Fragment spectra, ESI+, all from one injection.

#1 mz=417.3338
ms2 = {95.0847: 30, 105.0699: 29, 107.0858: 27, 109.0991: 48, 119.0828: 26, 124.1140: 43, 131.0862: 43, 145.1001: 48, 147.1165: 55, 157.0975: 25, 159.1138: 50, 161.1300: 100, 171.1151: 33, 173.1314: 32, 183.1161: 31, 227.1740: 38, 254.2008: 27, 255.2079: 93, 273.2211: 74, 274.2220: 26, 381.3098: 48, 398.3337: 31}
Composition C27H45O3+; not identified further. Confidence 1.00. It comes off at 331 s.
Chance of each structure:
CC1=C(CCC(C)CO)OC2CC3C4CCC5CC(O)CCC5(C)C4CCC3(C)C12 as [M+H]+ 0.24
CC1C(CCC(C)(O)CO)OC2CC3C4CCC5CC(O)CCC5(C)C4CCC3(C)C21 as [M+H-H2O]+ 0.06
CC1COC2(CC3C(CC4C5CCC6CC(O)CCC6(C)C5CCC34C)O2)C(C)C1 as [M+H]+ 0.04
not listed 0.66
Fragment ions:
95.0847 C7H11+
105.0699 C8H9+
107.0858 C8H11+
131.0862 C10H11+
145.1001 C11H13+
147.1165 C11H15+
171.1151 C13H15+
173.1314 C13H17+
183.1161 C14H15+
255.2079 C19H27+ (C8H18O3 lost)
273.2211 C19H29O+ (C8H16O2 lost)
381.3098 C27H41O+ (2 H2O lost)

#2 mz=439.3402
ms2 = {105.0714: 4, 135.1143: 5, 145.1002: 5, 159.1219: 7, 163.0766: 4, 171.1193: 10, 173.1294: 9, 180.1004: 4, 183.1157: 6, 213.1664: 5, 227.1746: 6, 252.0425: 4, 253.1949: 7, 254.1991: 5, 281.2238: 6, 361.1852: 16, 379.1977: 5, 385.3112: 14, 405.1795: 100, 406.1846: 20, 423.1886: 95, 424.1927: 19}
Composition C26H47O5+; not identified further. Another ion of the same compound would help confirm this. Much of the strong signal is not assigned to this ion. It comes off at 317 s.

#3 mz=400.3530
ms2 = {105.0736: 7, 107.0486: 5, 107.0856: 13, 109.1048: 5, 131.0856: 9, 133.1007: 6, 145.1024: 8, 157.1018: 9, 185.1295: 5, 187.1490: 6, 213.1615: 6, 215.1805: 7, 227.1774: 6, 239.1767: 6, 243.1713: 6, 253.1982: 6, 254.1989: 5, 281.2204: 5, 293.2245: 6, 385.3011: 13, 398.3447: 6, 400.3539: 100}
Low-mass fragments fit 133.1007 C10H13+, 131.0856 C10H11+, 107.0856 C8H11+. It comes off at 316 s.

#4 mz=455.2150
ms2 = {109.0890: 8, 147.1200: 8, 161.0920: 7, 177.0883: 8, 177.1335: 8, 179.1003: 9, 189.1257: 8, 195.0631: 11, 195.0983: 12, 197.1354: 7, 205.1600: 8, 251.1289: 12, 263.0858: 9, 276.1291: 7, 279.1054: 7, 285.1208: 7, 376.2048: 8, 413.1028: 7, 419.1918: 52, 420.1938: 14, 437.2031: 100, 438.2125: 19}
Tentative composition C25H31N2O6+. Confidence 0.55. It comes off at 339 s.
Chance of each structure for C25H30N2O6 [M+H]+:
beta-Funaltrexamine, COC(=O)C=CC(=O)NC1CCC2(O)C3Cc4ccc(O)c5c4C2(CCN3CC2CC2)C1O5 0.43
not listed 0.57
Fragment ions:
161.0920 C6H13N2O3+
179.1003 C6H15N2O4+
189.1257 C13H17O+
195.0631 C10H11O4+
195.0983 C6H15N2O5+
285.1208 C16H17N2O3+ (C9H14O3 lost)
419.1918 C25H27N2O4+ (2 H2O lost)
437.2031 C25H29N2O5+ (H2O lost)

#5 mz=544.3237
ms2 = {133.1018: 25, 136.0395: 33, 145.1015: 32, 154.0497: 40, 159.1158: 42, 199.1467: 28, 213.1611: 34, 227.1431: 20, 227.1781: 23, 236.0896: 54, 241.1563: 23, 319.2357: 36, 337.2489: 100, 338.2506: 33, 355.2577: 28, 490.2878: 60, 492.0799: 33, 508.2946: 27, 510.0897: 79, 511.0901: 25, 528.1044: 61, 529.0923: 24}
Low-mass fragments fit 145.1015 C11H13+. It comes off at 338 s.

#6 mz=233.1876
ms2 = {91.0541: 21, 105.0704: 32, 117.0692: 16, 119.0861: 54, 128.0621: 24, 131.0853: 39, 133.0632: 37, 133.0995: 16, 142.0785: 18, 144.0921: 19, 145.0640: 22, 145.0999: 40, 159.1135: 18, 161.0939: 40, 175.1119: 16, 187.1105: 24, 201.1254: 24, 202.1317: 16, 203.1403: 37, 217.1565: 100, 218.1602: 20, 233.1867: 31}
Tentative composition C16H25O+. Confidence 0.79. It comes off at 314 s.
Fragment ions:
91.0541 C7H7+ (C9H18O lost)
105.0704 C8H9+ (C8H16O lost)
117.0692 C9H9+ (C7H16O lost)
119.0861 C9H11+ (C7H14O lost)
131.0853 C10H11+ (C6H14O lost)
133.0632 C9H9O+ (C7H16 lost)
133.0995 C10H13+ (C6H12O lost)
145.0999 C11H13+ (C5H12O lost)
161.0939 C11H13O+ (C5H12 lost)
175.1119 C12H15O+ (C4H10 lost)
203.1403 C14H19O+ (C2H6 lost)
217.1565 C15H21O+ (CH4 lost)
233.1867 precursor

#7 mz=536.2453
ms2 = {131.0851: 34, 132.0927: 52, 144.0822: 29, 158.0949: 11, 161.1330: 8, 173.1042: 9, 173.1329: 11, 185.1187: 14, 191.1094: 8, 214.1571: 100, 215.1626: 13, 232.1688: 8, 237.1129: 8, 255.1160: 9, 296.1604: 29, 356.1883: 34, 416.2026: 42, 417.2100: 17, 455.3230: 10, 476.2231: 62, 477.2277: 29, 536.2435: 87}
Losses from the precursor: C2H4O2 to 476.2231. Low-mass fragments fit 131.0851 C10H11+. It comes off at 356 s.

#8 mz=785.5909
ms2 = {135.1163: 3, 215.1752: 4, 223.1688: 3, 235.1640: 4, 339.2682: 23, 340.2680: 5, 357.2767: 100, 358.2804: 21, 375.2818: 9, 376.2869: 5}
Composition C48H81O8+; not identified further. This scan alone may not settle the call. Confidence 0.97. It comes off at 353 s.
Chance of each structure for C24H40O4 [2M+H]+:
Deoxycholic acid, CC(CCC(=O)O)C1CCC2C3CCC4CC(O)CCC4(C)C3CC(O)C12C 0.30
not listed 0.70
Fragment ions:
339.2682 C24H35O+
357.2767 C24H37O2+

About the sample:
Instrument: maXis
Study design: Fecal sample LC-MS/MS data from patients with varying inflammatory bowel disease severity.
Sample metadata: run type: blank
Dataset: IBD Severity
Repository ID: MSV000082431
